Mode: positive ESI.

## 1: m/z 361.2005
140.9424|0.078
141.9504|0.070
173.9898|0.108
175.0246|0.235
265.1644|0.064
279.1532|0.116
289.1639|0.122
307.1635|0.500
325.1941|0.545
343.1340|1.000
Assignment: Best ion formula, uncertain: C21H29O5+. Another ion of the same compound would help confirm this. Some main peaks are unassigned, so the spectrum may be mixed. RT = 178 s

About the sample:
Source: Homo sapiens
Mass spectrometer: LTQ Velos ETD
Clinical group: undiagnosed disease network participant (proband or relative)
Material: blood plasma
Method: LC-MS/MS lipidomics, positive mode
Dataset: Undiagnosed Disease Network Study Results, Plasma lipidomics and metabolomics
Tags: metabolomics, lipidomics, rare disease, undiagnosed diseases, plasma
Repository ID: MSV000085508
